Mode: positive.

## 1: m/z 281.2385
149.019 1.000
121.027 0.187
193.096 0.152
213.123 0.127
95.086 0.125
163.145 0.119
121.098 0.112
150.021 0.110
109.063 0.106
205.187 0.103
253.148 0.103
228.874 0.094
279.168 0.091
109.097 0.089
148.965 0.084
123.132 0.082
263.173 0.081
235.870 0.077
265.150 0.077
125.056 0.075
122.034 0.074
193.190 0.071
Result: Unassigned. Retention time: 18.7 min.

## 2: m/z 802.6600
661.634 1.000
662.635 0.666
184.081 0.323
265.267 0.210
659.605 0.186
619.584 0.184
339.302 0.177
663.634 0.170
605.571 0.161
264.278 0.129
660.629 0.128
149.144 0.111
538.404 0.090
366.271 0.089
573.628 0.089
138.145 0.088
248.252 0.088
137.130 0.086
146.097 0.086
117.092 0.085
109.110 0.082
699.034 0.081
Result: Low-mass fragments fit 146.097 C10H12N+. Retention time: 15.2 min.

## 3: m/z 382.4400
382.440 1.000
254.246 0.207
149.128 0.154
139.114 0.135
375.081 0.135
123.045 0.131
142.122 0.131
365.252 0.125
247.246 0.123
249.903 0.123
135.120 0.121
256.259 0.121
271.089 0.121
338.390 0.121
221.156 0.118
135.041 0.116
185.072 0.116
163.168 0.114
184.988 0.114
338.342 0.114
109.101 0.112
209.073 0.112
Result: Ion formula probably C26H56N+. Much of the strong signal is not assigned to this ion. Retention time: 14.9 min.

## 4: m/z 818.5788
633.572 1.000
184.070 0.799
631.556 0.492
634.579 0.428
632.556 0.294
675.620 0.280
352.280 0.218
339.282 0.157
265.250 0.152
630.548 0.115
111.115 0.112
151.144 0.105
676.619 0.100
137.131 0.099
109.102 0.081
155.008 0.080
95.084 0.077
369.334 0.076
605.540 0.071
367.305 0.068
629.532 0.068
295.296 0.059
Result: Low-mass fragments fit 111.115 C8H15+, 109.102 C8H13+. Retention time: 18.8 min.

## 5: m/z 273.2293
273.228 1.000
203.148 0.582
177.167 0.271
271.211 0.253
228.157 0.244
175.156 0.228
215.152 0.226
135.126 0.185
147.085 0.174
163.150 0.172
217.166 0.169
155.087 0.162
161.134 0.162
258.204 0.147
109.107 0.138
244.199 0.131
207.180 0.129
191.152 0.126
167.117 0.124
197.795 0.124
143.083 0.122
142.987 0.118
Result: Losses from the precursor: C4H8 to 217.166. Retention time: 14.7 min.

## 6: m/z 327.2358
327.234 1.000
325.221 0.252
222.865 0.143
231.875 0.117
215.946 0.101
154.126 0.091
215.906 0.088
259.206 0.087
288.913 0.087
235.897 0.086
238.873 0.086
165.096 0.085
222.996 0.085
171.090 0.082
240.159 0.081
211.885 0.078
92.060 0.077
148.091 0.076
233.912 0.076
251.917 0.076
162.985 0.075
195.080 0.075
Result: No confident match or formula. Retention time: 14.5 min.

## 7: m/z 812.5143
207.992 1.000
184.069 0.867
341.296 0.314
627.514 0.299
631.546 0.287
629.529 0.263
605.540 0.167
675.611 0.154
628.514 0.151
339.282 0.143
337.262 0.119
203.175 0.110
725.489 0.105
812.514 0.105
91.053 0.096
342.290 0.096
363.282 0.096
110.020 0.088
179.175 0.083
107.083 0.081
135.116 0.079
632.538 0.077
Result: Not annotated. Retention time: 18.9 min.

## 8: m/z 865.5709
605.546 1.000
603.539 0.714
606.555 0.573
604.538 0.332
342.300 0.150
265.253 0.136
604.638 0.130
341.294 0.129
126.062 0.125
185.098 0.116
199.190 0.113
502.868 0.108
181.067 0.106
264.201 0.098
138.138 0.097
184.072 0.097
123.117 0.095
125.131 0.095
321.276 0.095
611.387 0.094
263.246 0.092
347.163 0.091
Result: A weak lead: PI 36:1, C45H85O13P, [M+H]+. A better scan would help confirm this. Retention time: 15.6 min.
Peak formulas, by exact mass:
123.117 = C9H15+
125.131 = C9H17+
265.253 = C18H33O+
321.276 = C21H37O2+
611.387 = C30H60O10P+

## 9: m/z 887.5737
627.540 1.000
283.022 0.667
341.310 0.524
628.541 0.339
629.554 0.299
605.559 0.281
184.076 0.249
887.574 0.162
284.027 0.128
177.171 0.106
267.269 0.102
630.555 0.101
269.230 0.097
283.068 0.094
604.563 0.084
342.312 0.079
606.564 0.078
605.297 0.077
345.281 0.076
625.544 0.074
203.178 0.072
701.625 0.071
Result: Unknown. Retention time: 15.0 min.

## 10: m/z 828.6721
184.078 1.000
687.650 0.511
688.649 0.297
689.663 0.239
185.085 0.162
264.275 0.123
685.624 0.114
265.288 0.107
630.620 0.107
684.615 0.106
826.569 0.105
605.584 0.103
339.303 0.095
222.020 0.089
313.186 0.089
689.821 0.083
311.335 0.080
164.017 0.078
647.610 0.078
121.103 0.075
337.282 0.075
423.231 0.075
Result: Losses from the precursor: C2H8NO4P to 687.650. Retention time: 11.1 min.

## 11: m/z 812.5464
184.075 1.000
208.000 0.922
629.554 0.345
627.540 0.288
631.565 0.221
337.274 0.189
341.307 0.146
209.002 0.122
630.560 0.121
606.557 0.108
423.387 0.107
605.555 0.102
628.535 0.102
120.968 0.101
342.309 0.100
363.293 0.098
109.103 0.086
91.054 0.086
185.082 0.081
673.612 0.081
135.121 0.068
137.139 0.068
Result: Probably PS 38:4, C44H78NO10P, as [M+H]+. Retention time: 10.9 min.
Peak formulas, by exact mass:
91.054 = C7H7+
120.968 = C2H2O4P+
184.075 = C12H10NO+
208.000 = C5H7NO6P+
337.274 = C21H37O3+
631.565 = C41H75O4+

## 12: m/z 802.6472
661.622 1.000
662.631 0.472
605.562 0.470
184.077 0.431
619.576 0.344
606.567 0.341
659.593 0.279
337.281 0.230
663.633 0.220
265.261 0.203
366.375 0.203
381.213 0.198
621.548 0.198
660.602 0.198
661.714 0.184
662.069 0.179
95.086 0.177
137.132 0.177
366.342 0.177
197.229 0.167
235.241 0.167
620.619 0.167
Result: Low-mass fragments fit 137.132 C10H17+, 95.086 C7H11+. Retention time: 19.4 min.

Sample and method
Acquired on: maXis
Study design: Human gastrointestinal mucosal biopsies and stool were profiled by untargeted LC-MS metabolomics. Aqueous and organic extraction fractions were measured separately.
Run type: blank
Method: aqueous extract, maXis
Data set: Human dataset
